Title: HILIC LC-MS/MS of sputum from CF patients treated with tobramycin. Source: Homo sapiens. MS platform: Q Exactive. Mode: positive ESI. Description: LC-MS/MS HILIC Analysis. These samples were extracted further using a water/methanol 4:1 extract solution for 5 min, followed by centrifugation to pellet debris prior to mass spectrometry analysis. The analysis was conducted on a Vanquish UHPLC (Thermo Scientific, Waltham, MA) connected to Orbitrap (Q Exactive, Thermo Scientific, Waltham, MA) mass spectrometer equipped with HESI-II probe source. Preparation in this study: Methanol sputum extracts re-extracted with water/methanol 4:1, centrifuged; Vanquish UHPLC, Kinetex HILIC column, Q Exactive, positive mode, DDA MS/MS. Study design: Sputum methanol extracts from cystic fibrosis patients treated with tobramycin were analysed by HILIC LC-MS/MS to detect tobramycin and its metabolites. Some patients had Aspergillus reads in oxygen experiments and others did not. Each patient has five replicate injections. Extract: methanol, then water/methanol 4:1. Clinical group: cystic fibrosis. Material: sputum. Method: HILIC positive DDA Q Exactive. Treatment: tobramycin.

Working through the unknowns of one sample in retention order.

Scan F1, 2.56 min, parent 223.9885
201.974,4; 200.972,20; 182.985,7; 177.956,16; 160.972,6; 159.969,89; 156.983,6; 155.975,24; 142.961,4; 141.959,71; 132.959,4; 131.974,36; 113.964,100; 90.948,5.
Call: Likely inorganic or metal-containing ion.

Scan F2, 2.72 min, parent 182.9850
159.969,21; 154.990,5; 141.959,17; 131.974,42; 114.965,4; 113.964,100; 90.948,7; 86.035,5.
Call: Likely inorganic or metal-containing ion.

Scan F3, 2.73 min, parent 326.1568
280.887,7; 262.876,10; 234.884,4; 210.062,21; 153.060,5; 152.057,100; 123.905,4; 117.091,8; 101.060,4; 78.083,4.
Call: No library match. Formula: undetermined. Low-mass fragments fit 117.091 C6H13O2+.

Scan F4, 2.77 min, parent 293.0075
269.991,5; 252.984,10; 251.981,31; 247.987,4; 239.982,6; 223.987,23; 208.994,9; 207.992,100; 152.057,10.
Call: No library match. Formula candidates: C8H9N2O8S+ (score 0.34, explains 55%).

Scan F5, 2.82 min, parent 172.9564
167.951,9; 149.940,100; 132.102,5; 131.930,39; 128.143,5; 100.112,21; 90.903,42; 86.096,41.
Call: Likely inorganic or metal-containing ion.

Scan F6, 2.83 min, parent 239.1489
239.149,5 (C10H23O6+ precursor); 195.123,25 (C8H19O5+ loss of C2H4O); 133.086,47 (C6H13O3+); 123.080,5 (C8H11O+); 89.060,100 (C4H9O2+); 86.096,4; 83.988,4; 82.049,4.
Call: [M+H]+ of C10H22O6; best candidate, uncertain: pentaethylene glycol, OCCOCCOCCOCCOCCO. Likely class: Organooxygen compounds.
Chance of each structure for C10H22O6 [M+H]+: pentaethylene glycol, OCCOCCOCCOCCOCCO (61%) | none of these (39%)

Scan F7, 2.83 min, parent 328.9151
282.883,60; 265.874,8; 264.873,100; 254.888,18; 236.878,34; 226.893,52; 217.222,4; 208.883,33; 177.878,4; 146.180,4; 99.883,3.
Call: Likely inorganic or metal-containing ion.

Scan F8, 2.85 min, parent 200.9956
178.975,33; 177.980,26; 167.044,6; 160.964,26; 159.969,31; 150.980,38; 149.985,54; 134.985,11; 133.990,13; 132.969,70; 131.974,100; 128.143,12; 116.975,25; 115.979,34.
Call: Likely inorganic or metal-containing ion.

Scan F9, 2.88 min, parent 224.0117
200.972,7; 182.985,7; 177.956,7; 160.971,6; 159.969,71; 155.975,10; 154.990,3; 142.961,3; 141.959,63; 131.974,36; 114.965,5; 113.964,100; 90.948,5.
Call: Likely inorganic or metal-containing ion.

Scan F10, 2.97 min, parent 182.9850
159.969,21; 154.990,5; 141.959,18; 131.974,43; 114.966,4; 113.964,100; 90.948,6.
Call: Likely inorganic or metal-containing ion.

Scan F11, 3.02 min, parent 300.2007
284.178,8; 283.175,42 (C12H27O7+ loss of NH3); 250.920,3; 177.112,20; 133.086,62 (C6H13O3+); 91.930,3; 90.063,3; 89.060,100 (C4H9O2+).
Call: [M+NH4]+ of C12H26O7, probably Hexaethylene glycol, OCCOCCOCCOCCOCCOCCO. Likely class: Organooxygen compounds.
Chance of each structure for C12H26O7 [M+NH4]+: Hexaethylene glycol, OCCOCCOCCOCCOCCOCCO (72%) | none of these (28%)

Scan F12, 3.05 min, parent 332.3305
332.331,100 (C23H42N+ precursor); 286.884,2; 241.272,5; 240.269,32 (C16H34N+ loss of C7H8); 217.091,6; 216.088,20; 92.058,5; 91.054,54 (C7H7+).
Call: Tentatively Benzyl-dimethyl-tetradecylammonium, CCCCCCCCCCCCCC[N+](C)(C)Cc1ccccc1 or a related isomer (C23H42N, [M]+). Likely class: Benzene and substituted derivatives. A better scan would help confirm this.
Chance of each structure: Benzyl-dimethyl-tetradecylammonium, CCCCCCCCCCCCCC[N+](C)(C)Cc1ccccc1 as [M]+ (59%) | Piptamine(antibiotic), CCCCCCCCCCCCCCCN(C)Cc1ccccc1 as [M+H]+ (4%) | N-benzylhexadecan-1-amine, CCCCCCCCCCCCCCCCNCc1ccccc1 as [M+H]+ (3%) | none of these (34%)

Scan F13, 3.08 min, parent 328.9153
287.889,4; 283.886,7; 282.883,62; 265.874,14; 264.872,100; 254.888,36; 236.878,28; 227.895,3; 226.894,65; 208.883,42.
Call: Likely inorganic or metal-containing ion.

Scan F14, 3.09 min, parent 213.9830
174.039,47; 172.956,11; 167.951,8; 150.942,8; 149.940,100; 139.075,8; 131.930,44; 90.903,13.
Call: Likely inorganic or metal-containing ion.

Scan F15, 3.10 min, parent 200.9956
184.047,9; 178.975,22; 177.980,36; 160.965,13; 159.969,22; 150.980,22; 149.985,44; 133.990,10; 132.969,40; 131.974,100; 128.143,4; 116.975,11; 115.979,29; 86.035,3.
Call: Likely inorganic or metal-containing ion.
